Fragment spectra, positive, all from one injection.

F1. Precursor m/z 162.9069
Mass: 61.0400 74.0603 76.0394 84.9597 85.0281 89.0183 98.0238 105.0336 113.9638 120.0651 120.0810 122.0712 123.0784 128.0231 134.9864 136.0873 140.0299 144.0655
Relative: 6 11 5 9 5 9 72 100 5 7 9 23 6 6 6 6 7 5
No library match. No formula scored well. Elutes at 7.2 min.

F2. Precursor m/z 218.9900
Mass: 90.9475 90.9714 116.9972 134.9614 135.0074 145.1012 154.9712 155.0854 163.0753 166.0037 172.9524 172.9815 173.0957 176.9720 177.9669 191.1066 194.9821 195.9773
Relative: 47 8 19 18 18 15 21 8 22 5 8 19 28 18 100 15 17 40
Reads as inorganic or metal-containing ion. Elutes at 3.5 min.

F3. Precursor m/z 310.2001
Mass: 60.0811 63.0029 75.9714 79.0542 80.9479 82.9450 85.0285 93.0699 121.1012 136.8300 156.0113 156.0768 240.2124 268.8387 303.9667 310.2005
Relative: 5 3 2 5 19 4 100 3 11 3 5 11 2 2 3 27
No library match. Formula candidates: C17H28NO4+ 0.29. Small ions: 121.1012 C9H13+, 85.0285 C4H5O2+, 60.0811 C3H10N+. Elutes at 3.8 min.

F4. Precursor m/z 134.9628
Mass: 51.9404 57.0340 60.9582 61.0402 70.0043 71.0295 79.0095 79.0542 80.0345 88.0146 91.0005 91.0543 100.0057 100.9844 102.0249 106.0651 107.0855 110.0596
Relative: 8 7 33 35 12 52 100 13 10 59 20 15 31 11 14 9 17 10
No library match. No formula scored well. Elutes at 5.3 min.

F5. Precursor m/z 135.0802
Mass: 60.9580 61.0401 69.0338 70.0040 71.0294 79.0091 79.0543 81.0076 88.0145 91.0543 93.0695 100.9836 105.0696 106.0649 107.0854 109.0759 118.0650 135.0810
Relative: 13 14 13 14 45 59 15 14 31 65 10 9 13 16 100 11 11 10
Likely formula C9H10O ([M+H]+, ion C9H11O+). Elutes at 4.5 min.

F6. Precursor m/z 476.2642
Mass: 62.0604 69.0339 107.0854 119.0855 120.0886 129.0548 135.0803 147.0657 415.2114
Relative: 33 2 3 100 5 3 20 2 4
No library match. Formula candidates: C26H38NO7+ 0.85. Under C26H38NO7+: peaks explained: 135.0803 C9H11O+, 119.0855 C9H11+, 62.0604 C2H8NO+. Elutes at 5.5 min.

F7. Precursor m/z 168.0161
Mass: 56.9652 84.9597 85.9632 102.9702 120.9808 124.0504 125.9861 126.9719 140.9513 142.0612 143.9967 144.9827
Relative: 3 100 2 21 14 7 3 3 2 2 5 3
Reads as inorganic or metal-containing ion. Elutes at 6.6 min.

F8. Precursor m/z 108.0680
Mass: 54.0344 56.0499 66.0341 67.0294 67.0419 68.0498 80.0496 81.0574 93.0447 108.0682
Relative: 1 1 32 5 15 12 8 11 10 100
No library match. No formula scored well. Mass differences fit HCN to 81.0574. Small ions: 93.0447 C5H5N2+, 80.0496 C5H6N+, 68.0498 C4H6N+, 67.0294 C3H3N2+, 66.0341 C4H4N+. Elutes at 10.8 min.

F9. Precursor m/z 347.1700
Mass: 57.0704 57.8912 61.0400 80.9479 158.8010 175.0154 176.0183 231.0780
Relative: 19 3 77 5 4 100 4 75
Ion formula probably C16H27O8+. This ion alone may not settle the call. Much of the strong signal is not assigned to this ion. Elutes at 4.5 min.

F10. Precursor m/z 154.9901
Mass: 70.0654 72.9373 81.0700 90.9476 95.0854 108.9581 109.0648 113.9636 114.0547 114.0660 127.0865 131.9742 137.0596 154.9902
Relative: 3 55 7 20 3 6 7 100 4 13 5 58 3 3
Reads as inorganic or metal-containing ion. Elutes at 3.5 min.

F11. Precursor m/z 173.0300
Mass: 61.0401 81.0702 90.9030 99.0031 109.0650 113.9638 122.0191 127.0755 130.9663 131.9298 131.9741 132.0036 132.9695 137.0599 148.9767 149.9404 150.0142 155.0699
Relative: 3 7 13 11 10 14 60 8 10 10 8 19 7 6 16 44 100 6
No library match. No formula scored well. Elutes at 3.7 min.

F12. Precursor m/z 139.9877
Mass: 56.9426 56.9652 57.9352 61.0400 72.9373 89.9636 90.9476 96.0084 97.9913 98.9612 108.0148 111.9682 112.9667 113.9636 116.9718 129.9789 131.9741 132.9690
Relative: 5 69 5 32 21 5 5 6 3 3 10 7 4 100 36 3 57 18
Reads as inorganic or metal-containing ion. A better scan would help confirm this. Elutes at 12.0 min.

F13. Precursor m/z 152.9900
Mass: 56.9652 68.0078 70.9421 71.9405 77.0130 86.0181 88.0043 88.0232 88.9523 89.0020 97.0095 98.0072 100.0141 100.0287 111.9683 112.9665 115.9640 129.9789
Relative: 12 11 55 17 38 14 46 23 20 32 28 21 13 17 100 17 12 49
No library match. No formula scored well. Elutes at 12.0 min.

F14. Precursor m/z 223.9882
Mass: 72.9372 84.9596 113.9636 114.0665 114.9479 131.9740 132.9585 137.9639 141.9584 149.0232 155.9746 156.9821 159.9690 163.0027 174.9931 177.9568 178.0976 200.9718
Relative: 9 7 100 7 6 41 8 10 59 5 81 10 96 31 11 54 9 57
Reads as inorganic or metal-containing ion. Elutes at 4.4 min.

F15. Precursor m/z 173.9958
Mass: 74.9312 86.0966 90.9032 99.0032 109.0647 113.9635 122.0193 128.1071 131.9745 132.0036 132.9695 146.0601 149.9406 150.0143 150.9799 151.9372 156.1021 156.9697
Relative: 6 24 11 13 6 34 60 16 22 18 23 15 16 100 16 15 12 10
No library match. No formula scored well. Mass differences fit NH3 to 156.9697. Elutes at 3.8 min.

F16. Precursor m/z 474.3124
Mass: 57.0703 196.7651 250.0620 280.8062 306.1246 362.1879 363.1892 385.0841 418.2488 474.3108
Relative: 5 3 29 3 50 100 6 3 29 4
Ion formula probably C28H45NO3P+. Likely class: Benzene and substituted derivatives. Elutes at 8.2 min.
Ranked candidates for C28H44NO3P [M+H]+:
  CC(C)(C)c1ccc(OP(N)(=O)Oc2ccc(C(C)(C)C)cc2C(C)(C)C)c(C(C)(C)C)c1 (in silico) (0.18)
  none of these (0.82)
Peak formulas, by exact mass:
  474.3108: C28H45NO3P+ precursor
  418.2488: C24H37NO3P+ loss of C4H8
  362.1879: C20H29NO3P+ loss of C8H16
  306.1246: C16H21NO3P+ loss of C12H24
  250.0620: C12H13NO3P+
  57.0703: C4H9+

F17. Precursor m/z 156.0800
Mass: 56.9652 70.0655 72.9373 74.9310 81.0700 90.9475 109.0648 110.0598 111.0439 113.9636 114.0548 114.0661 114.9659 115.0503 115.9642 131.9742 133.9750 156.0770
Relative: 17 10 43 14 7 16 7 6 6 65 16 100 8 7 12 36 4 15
Ion formula probably C11H10N+. May be an in-source fragment. Much of the strong signal is not assigned to this ion. Elutes at 3.6 min.

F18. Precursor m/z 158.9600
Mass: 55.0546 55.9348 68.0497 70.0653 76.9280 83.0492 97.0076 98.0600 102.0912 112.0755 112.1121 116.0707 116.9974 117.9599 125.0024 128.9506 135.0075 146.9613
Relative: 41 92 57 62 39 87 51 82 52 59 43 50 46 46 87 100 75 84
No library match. No formula scored well. Mass differences fit CH2O to 128.9506. Elutes at 4.7 min.

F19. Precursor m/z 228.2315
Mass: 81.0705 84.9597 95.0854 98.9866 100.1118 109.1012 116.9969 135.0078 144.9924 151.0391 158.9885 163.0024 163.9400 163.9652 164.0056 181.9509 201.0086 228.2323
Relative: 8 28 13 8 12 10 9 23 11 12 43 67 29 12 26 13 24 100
Ion formula probably C14H30NO+. The call may need more than this one scan. Much of the strong signal is not assigned to this ion. Elutes at 4.8 min.

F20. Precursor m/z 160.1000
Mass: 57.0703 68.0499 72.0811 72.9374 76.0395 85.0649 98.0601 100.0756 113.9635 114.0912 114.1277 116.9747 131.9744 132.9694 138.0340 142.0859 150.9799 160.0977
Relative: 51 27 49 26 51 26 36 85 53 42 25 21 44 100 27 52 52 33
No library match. No formula scored well. Elutes at 4.7 min.

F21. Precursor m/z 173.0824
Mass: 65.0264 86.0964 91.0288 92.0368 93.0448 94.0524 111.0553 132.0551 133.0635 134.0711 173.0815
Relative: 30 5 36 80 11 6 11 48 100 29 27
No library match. Formula candidates: C9H9N4+ 0.77. The first would be C9H8N4 as [M+H]+. Under C9H9N4+: main product ions: 134.0711 C7H8N3+, 132.0551 C7H6N3+, 93.0448 C5H5N2+, 91.0288 C5H3N2+. Elutes at 11.7 min.

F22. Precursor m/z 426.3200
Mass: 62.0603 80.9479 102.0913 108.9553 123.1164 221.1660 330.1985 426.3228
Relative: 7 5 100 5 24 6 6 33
Likely formula C24H43NO5 ([M+H]+, ion C24H44NO5+). Elutes at 4.9 min.
Peak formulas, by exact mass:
  426.3228: C24H44NO5+ precursor
  123.1164: C9H15+
  102.0913: C5H12NO+
  62.0603: C2H8NO+

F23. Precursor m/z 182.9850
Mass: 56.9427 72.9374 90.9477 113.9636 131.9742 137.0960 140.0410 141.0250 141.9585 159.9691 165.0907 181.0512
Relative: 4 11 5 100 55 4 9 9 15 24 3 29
Reads as inorganic or metal-containing ion. Elutes at 3.9 min.

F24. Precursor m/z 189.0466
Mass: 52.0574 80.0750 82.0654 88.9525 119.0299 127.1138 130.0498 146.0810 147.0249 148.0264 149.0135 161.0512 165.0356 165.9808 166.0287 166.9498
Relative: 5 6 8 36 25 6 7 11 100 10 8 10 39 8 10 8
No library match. No formula scored well. Mass differences fit CO to 161.0512. Small ions: 130.0498 C5H8NO3+. Elutes at 3.5 min.

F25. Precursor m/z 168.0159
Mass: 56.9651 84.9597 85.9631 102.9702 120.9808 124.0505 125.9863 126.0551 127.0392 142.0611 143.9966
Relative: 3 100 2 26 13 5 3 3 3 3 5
Reads as inorganic or metal-containing ion. Elutes at 4.0 min.

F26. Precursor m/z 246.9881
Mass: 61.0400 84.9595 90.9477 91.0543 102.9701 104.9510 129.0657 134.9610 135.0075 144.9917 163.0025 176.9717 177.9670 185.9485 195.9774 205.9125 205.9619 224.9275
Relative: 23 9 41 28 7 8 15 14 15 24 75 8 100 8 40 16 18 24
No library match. No formula scored well. Elutes at 12.5 min.

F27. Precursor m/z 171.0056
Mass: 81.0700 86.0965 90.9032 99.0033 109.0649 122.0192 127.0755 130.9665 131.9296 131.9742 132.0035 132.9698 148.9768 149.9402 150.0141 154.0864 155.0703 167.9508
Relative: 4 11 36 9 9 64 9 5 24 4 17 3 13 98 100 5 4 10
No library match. No formula scored well. Elutes at 6.4 min.

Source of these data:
Mass spectrometer: Q Exactive
Method: C18 RP-UHPLC positive mode, Q Exactive
Run type: blank
Dataset: SEED Grants - - Urine
